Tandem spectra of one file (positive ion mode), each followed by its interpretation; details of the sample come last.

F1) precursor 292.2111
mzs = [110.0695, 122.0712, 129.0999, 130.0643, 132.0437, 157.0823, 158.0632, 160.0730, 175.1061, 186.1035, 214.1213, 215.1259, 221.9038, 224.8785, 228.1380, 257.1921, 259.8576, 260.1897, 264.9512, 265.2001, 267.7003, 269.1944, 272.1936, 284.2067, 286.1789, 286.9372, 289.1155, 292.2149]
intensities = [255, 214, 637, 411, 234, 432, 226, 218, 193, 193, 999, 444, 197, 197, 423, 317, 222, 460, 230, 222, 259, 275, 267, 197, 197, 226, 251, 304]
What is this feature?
Precursor loses HCN to 265.2001. No confident formula. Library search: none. tR 3.6 min.

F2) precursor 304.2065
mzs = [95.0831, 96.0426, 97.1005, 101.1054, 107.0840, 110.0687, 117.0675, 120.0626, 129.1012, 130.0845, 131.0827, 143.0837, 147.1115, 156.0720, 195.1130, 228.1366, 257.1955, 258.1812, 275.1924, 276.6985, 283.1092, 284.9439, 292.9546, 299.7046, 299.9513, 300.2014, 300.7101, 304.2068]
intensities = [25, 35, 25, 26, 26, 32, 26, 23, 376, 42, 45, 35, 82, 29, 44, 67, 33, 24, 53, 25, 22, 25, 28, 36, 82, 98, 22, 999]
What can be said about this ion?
Fragments with one fitting formula: 120.0626 C4H10NO3+, 101.1054 C5H13N2+, 97.1005 C7H13+. No confident formula. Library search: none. tR 4.3 min.

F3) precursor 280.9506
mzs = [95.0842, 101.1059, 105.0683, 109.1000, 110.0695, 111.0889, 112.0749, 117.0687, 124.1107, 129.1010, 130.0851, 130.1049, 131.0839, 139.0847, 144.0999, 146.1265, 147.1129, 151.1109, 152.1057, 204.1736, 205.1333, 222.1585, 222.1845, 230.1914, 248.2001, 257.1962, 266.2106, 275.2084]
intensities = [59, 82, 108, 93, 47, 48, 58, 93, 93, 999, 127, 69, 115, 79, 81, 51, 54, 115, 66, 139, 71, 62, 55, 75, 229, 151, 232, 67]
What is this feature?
No confident formula. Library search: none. tR 4.3 min.

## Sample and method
Source: Xenorhabdus
Mass spectrometer: impact
Preparation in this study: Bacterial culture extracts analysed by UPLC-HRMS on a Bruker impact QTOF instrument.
Title: Xenorhabdus Photorhabdus GoetheUni
